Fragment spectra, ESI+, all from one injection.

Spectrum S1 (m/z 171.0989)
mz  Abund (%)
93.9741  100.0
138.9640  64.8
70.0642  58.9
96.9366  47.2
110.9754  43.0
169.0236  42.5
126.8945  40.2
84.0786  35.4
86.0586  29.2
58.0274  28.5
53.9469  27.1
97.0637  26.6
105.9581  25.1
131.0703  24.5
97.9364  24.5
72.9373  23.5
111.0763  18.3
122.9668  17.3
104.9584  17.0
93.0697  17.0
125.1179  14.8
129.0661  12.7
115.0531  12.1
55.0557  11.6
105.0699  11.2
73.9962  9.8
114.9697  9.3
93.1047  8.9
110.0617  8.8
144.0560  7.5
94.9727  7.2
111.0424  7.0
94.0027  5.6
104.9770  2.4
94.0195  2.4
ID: Neutral losses: C2H4O2 to 111.0763. Formula: undetermined. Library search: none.

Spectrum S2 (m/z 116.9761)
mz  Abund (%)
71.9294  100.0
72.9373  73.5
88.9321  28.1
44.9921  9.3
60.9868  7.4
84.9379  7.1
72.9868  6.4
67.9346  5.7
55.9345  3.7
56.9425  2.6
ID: Likely inorganic or metal-containing ion. (p = 0.80).

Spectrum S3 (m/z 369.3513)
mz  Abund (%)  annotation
369.3500  100.0  precursor
161.1309  65.5
109.1008  62.3  C8H13+
95.0851  48.3  C7H11+
147.1166  47.6  C11H15+
135.1157  42.5  C10H15+
175.1469  30.8  C13H19+
79.0534  27.4  C6H7+
217.1941  22.4  C16H25+
83.0857  22.0  C6H11+
137.1311  21.6
189.1603  21.2
149.1322  20.8  C11H17+
105.0676  19.4
156.0767  18.9
71.0853  18.3  C5H11+
243.2066  17.0
257.2256  16.6  C19H29+
133.1011  15.7  C10H13+
231.2079  15.6
97.1006  15.5  C7H13+
201.1627  15.1  C15H21+
259.2348  14.7
81.0690  14.2  C6H9+
193.1941  13.8  C14H25+
85.1011  13.5  C6H13+
215.1812  13.1
273.2574  12.8  C20H33+ (C7H12 lost)
113.1325  12.5  C8H17+
196.9771  11.8
186.9892  10.9
91.0534  10.1  C7H7+
261.2578  10.0  C19H33+
175.1142  9.1
157.1333  9.1
107.0835  9.1
ID: Ion formula C27H45+; adduct and structure open. Class: Steroids and steroid derivatives. (p = 0.99).
Possible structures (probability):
- Cholesterol, CC(C)CCCC(C)C1CCC2C3CC=C4CC(O)CCC4(C)C3CCC12C as [M+H-H2O]+, p=0.22
- 5alpha-cholest-7-en-3beta-ol, CC(C)CCCC(C)C1CCC2C3=CCC4CC(O)CCC4(C)C3CCC21C as [M+H-H2O]+, p=0.06
- CC(C)CCCC(C)C1CCC2C3C(O)CC4=CCCCC4(C)C3CCC12C as [M+H-H2O]+, p=0.05
- CC(C)=CCCC(C)C1CCC2C3CC=C4CCCCC4(C)C3CCC12C as [M+H]+, p=0.03
- none of these, p=0.64

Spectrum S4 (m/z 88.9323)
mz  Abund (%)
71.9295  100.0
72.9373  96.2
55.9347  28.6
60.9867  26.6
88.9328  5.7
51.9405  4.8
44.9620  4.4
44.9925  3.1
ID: Likely inorganic or metal-containing ion. (p = 0.80).

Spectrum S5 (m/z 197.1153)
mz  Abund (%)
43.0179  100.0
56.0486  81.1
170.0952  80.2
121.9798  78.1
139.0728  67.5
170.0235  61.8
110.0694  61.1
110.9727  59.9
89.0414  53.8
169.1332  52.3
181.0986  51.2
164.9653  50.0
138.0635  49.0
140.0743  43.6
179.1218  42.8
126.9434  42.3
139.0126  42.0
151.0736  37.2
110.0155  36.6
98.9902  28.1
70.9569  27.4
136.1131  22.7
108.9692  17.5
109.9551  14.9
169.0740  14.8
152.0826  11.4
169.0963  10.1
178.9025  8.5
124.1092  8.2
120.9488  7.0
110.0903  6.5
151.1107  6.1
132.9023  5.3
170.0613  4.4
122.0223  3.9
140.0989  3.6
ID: Neutral losses: C2H6O to 151.0736. By mass alone: 43.0179 C2H3O+. Formula: undetermined. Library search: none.

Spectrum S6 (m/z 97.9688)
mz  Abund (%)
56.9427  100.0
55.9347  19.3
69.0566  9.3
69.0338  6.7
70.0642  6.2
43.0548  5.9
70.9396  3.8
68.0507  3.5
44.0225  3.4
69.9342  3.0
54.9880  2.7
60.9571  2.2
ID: Likely inorganic or metal-containing ion. (p = 0.80).

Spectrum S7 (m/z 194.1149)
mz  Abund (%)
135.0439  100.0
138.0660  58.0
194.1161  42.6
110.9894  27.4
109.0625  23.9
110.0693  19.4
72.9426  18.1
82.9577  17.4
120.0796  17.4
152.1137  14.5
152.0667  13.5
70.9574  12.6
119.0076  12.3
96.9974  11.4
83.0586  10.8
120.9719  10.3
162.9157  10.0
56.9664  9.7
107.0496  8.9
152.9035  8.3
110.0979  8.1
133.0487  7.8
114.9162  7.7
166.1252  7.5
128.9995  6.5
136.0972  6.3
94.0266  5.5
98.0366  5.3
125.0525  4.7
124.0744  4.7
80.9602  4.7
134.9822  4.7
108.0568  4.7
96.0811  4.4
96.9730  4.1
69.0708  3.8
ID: Neutral losses: C3H6 to 152.0667. By mass alone: 138.0660 C6H8N3O+, 136.0972 C5H14NO3+. Formula: undetermined. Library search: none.

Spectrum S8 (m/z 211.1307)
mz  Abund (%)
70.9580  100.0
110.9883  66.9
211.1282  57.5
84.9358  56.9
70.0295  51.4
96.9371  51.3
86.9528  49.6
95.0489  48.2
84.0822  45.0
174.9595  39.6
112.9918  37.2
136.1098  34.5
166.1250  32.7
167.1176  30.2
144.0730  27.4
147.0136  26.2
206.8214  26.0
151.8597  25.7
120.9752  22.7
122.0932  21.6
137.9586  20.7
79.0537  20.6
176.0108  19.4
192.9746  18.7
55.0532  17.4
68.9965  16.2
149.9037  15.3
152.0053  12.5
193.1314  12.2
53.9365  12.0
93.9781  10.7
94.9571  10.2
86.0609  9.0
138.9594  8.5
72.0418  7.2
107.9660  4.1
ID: By mass alone: 167.1176 C9H15N2O+, 95.0489 C6H7O+, 79.0537 C6H7+. Formula: undetermined. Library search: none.

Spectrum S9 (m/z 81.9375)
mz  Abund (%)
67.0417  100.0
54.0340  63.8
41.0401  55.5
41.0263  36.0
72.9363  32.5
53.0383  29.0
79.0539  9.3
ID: Formula: undetermined. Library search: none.

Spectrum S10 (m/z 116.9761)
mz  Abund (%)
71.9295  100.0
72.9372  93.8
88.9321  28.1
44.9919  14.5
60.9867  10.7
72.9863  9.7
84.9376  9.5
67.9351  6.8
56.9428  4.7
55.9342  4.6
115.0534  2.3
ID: Likely inorganic or metal-containing ion. (p = 0.80).

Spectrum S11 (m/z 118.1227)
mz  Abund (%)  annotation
59.0732  100.0
58.0655  90.8  C3H8N+ (C3H8O lost)
44.0497  32.5  C2H6N+ (C4H10O lost)
72.0811  29.6  C4H10N+ (C2H6O lost)
118.1219  19.3  precursor
91.0537  16.7
100.1122  15.8  C6H14N+ (H2O lost)
72.9375  14.8
71.9297  12.4
45.0336  8.5  C2H5O+ (C4H11N lost)
74.0969  7.6  C4H12N+ (C2H4O lost)
85.9379  7.5
67.9352  6.0
76.9316  5.4
55.0544  5.0  C4H7+ (C2H9NO lost)
46.9874  2.8
46.0666  2.3
89.9404  2.3
57.0582  2.2
ID: [M+H]+ of C6H15NO, probably N,N-Diethylethanolamine, CCN(CC)CCO. Class: Organonitrogen compounds. (p = 0.78).
Possible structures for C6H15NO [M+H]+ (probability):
- N,N-Diethylethanolamine, CCN(CC)CCO, p=0.78
- none of these, p=0.22

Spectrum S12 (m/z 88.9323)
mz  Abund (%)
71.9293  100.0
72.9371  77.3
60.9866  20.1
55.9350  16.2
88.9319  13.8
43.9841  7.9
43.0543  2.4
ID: Likely inorganic or metal-containing ion. (p = 0.80).

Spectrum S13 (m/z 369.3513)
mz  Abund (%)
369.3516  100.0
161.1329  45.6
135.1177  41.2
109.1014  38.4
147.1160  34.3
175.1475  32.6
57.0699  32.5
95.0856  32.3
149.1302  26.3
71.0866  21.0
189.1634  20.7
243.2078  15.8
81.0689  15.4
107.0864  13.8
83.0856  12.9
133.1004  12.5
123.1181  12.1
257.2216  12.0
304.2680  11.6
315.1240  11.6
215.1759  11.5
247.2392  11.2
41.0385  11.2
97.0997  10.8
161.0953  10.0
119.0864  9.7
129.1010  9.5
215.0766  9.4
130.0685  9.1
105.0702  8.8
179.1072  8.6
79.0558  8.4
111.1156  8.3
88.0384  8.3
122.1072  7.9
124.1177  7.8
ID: By mass alone: 161.1329 C12H17+, 147.1160 C11H15+, 133.1004 C10H13+, 109.1014 C8H13+, 105.0702 C8H9+, 95.0856 C7H11+, 88.0384 C3H6NO2+, 83.0856 C6H11+, 81.0689 C6H9+, 57.0699 C4H9+, 41.0385 C3H5+. Formula: undetermined. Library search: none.

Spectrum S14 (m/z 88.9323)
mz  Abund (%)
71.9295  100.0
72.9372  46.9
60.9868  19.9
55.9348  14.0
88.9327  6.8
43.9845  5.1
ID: Likely inorganic or metal-containing ion. (p = 0.80).

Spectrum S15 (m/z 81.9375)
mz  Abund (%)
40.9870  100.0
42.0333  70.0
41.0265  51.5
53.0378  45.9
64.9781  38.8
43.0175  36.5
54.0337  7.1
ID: Formula: undetermined. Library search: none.

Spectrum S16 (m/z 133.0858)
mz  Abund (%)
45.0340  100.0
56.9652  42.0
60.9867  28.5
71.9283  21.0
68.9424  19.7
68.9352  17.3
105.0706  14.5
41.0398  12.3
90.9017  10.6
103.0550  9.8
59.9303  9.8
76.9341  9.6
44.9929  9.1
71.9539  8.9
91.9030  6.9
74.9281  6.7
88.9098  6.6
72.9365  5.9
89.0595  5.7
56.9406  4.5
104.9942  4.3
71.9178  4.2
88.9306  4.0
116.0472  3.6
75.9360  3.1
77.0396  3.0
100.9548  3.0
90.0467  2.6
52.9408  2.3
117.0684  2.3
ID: Ion formula C6H13O3+; adduct and structure open. Some main peaks are unassigned, so the spectrum may be mixed.

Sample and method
Species: Homo sapiens
MS platform: 6545 Q-TOF LC/MS
Dataset: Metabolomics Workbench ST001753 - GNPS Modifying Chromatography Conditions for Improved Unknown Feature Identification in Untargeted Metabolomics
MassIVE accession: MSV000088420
